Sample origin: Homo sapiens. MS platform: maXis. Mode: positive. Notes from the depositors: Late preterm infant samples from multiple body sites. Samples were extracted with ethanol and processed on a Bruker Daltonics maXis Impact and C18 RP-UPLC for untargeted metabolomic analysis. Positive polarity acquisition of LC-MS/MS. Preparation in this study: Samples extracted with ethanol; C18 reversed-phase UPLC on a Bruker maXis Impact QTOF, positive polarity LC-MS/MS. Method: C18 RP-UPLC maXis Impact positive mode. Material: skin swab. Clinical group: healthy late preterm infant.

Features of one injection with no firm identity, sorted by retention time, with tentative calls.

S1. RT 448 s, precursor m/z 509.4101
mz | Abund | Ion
296.195 | 100 | 
133.087 | 99 | 
89.060 | 75 | 
177.114 | 43 | 
296.695 | 27 | 
507.315 | 18 | 
327.207 | 15 | 
85.102 | 12 | C6H13+
134.089 | 8 | 
283.177 | 8 | C12H27O7+
71.088 | 8 | 
205.095 | 7 | 
441.160 | 7 | 
274.181 | 7 | 
127.149 | 6 | C9H19+
111.117 | 6 | C8H15+
257.046 | 5 | 
221.143 | 5 | 
297.199 | 5 | 
341.107 | 5 | 
385.097 | 5 | 
107.083 | 4 | 
Identity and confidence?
C27H57O8+; most likely C27H56O8 as [M+H]+. No structure assigned. Class: Organooxygen compounds. A better scan would help confirm this. Confidence 0.84.
Candidates for C27H56O8 [M+H]+, with the chance of each: CCCCCCCCCCCCCOCCOCCOCCOCCOCCOCCOCCO: 0.10 | CC(C)CCCCCCCCCCOCCOCCOCCOCCOCCOCCOCCO: 0.08 | none of these: 0.82

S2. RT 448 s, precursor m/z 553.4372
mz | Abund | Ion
133.087 | 100 | C6H13O3+
89.061 | 75 | C4H9O2+
340.221 | 59 | 
177.114 | 42 | C8H17O4+
340.724 | 21 | 
183.213 | 17 | C13H27+
71.086 | 10 | C5H11+
85.101 | 8 | C6H13+
371.231 | 8 | C16H35O9+
296.195 | 7 | 
113.132 | 6 | C8H17+
87.045 | 6 | C4H7O2+
134.090 | 6 | 
127.150 | 6 | C9H19+
271.265 | 5 | C17H35O2+
117.092 | 5 | C6H13O2+
178.119 | 5 | 
318.203 | 5 | 
221.139 | 5 | C10H21O5+
318.708 | 4 | 
341.230 | 4 | 
239.152 | 4 | C10H23O6+
What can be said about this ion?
C29H61O9+; most likely C29H60O9 as [M+H]+. No structure assigned. A better scan would help confirm this. Confidence 0.72.
Candidates for C29H60O9 [M+H]+, with the chance of each: CCCCCCCCCCCCCOCCOCCOCCOCCOCCOCCOCCOCCO: 0.17 | none of these: 0.83

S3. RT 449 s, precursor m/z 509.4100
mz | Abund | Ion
133.087 | 100 | 
296.195 | 65 | 
89.060 | 58 | 
177.113 | 32 | 
296.696 | 22 | 
85.102 | 20 | C6H13+
71.086 | 12 | C5H11+
327.206 | 11 | C14H31O8+
367.087 | 11 | 
274.179 | 10 | 
507.320 | 10 | 
283.175 | 8 | C12H27O7+
183.208 | 8 | 
239.150 | 6 | C10H23O6+
221.144 | 6 | 
465.379 | 6 | C25H53O7+ loss of C2H4O
134.090 | 5 | 
385.092 | 5 | 
318.210 | 5 | 
117.094 | 4 | 
183.082 | 4 | 
161.069 | 4 | 
Identity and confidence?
C27H57O8+; most likely C27H56O8 as [M+H]+. No structure assigned. A better scan would help confirm this. Confidence 0.82.
Candidates for C27H56O8 [M+H]+, with the chance of each: CCCCCCCCCCCCCOCCOCCOCCOCCOCCOCCOCCO: 0.10 | CC(C)CCCCCCCCCCOCCOCCOCCOCCOCCOCCOCCO: 0.08 | none of these: 0.82

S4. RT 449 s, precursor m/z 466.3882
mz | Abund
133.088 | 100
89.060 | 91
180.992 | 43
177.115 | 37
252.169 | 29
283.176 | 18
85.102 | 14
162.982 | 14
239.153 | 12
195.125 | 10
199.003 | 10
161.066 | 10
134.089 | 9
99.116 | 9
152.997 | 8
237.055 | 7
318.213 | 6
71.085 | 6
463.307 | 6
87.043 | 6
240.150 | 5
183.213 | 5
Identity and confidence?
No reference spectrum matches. No formula scored well. Fragments with one fitting formula: 99.116 C7H15+, 89.060 C4H9O2+, 87.043 C4H7O2+, 85.102 C6H13+, 71.085 C5H11+.

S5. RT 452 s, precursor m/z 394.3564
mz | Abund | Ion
195.126 | 100 | 
133.087 | 100 | 
89.061 | 64 | 
177.115 | 35 | 
85.102 | 23 | C6H13+
134.090 | 18 | 
151.101 | 15 | 
Identity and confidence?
C21H48NO5+; most likely C21H44O5 as [M+NH4]+. No structure assigned. Class: Organooxygen compounds. Confidence 0.96.
Candidates for C21H44O5 [M+NH4]+, with the chance of each: 2-[2-[2-(2-tridecoxyethoxy)ethoxy]ethoxy]ethanol, CCCCCCCCCCCCCOCCOCCOCCOCCO: 0.13 | 2-[2-[2-(2-tridecan-7-yloxyethoxy)ethoxy]ethoxy]ethanol, CCCCCCC(CCCCCC)OCCOCCOCCOCCO: 0.06 | CCCCCCCCCCCC(C)OCCOCCOCCOCCO (in silico): 0.04 | none of these: 0.77

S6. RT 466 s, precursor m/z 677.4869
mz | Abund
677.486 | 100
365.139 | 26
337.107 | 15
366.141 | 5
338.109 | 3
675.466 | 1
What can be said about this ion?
Ion formula probably C34H70NaO11+. Another ion of the same compound would help confirm this.

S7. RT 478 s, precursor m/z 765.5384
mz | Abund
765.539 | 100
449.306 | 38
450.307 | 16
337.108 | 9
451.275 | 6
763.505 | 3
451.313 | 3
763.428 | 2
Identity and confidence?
Ion formula probably C42H79NaO8P+. Another ion of the same compound would help confirm this. Confidence 0.82.

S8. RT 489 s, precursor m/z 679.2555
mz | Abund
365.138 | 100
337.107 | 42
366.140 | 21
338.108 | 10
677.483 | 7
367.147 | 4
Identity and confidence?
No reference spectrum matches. Formula candidates: C33H43O15+ (score 0.13, explains 88%).

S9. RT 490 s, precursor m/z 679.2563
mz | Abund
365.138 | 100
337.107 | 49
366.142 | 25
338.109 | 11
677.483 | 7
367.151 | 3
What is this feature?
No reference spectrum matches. Formula candidates: C33H43O15+ (score 0.16, explains 91%).

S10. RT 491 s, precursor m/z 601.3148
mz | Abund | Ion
601.315 | 100 | precursor
315.099 | 39 | 
545.252 | 14 | C24H43NaO10P+ loss of C4H8
259.035 | 13 | 
527.242 | 13 | C24H41NaO9P+ loss of C4H10O
499.248 | 12 | 
179.069 | 11 | 
471.180 | 8 | C20H33NaO9P+
528.243 | 6 | 
316.102 | 5 | 
501.261 | 4 | 
443.183 | 4 | C19H33NaO8P+
546.257 | 3 | 
500.246 | 3 | 
445.199 | 2 | 
260.040 | 2 | 
177.030 | 2 | 
365.140 | 2 | 
241.027 | 2 | 
472.184 | 2 | 
427.187 | 1 | 
213.033 | 1 | 
Annotation?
C28H51NaO10P+; most likely C28H51O10P as [M+Na]+. No structure assigned. A better scan would help confirm this. Confidence 0.77.

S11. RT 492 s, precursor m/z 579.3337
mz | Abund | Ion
262.997 | 100 | 
180.991 | 53 | C4H6O6P+
235.002 | 40 | 
244.986 | 22 | C8H6O7P+
319.059 | 17 | 
449.199 | 11 | C20H34O9P+
199.001 | 11 | 
264.002 | 10 | 
237.054 | 9 | 
152.997 | 9 | C3H6O5P+
216.992 | 8 | C7H6O6P+
219.008 | 8 | 
162.979 | 7 | C4H4O5P+
375.123 | 6 | 
393.133 | 6 | C16H26O9P+
293.116 | 5 | 
281.007 | 4 | 
337.073 | 4 | 
291.063 | 4 | 
236.005 | 3 | 
376.126 | 2 | 
523.277 | 2 | 
What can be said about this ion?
C28H52O10P+; most likely C28H51O10P as [M+H]+. No structure assigned. A better scan would help confirm this. Confidence 0.74.
Candidates for C28H51O10P [M+H]+, with the chance of each: CCCCOC(=O)CC(C(=O)OCCCC)P(=O)(OCCCC)C(CC(=O)OCCCC)C(=O)OCCCC (in silico): 0.13 | none of these: 0.87

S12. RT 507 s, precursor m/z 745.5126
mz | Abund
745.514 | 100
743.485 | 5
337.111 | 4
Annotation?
Ion formula probably C38H74NaO12+. Another ion of the same compound would help confirm this.

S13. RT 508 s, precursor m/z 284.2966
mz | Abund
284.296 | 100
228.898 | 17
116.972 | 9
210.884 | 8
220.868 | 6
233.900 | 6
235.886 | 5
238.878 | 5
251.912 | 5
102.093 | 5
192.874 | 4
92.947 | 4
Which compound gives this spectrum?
Likely inorganic or metal-containing ion. Confidence 0.80.

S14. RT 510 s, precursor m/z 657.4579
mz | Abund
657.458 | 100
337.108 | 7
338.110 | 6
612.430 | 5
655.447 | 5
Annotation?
Composition C34H66NaO10+; not identified further. Another ion of the same compound would help confirm this.

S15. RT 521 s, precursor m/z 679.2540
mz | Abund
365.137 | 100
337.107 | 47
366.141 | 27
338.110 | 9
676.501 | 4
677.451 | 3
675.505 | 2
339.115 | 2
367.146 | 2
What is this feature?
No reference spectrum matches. Formula candidates: C40H39O10+ (score 0.16, explains 81%).

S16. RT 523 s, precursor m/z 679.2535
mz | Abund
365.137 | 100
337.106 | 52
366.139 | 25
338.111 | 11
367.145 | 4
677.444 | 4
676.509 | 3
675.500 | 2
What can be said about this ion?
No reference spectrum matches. Formula candidates: C40H39O10+ (score 0.14, explains 85%).

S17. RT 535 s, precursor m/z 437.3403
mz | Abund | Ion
437.343 | 100 | precursor
287.240 | 10 | C20H31O+
149.095 | 8 | C10H13O+
235.167 | 7 | C15H23O2+
95.085 | 5 | C7H11+
135.121 | 5 | 
109.103 | 5 | 
189.169 | 5 | 
191.180 | 4 | C14H23+
Identity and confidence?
Ion formula probably C30H45O2+. Confidence 0.73.

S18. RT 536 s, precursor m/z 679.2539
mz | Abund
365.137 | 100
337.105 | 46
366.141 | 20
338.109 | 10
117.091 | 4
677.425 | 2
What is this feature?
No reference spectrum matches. Formula candidates: C40H39O10+ (score 0.18, explains 91%).

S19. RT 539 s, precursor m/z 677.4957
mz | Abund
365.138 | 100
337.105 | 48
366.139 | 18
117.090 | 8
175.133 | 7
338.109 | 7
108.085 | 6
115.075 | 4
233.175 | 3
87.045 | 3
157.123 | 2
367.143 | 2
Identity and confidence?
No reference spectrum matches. Formula candidates: C38H70NaO8+ (score 0.08, explains 87%).

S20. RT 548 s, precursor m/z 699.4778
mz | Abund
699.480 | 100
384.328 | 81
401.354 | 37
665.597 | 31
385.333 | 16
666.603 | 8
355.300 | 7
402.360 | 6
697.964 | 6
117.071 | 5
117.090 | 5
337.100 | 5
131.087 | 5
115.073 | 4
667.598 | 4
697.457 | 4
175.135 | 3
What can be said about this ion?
Tentatively the lipid PC 30:4 (C38H68NO8P, [M+H]+). The selected precursor is its M+1 isotope peak. Confidence 0.55.

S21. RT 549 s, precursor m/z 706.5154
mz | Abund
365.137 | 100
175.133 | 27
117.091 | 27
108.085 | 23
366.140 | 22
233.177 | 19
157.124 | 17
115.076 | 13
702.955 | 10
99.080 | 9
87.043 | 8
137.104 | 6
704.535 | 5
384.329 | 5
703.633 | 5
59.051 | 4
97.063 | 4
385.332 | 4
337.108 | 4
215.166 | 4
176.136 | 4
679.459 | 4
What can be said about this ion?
Ion formula probably C41H73NO6P+. Another ion of the same compound would help confirm this.

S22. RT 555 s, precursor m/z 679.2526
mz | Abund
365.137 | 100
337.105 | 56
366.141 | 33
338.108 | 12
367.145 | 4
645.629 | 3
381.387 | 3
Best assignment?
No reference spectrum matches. Formula candidates: C40H39O10+ (score 0.18, explains 83%).
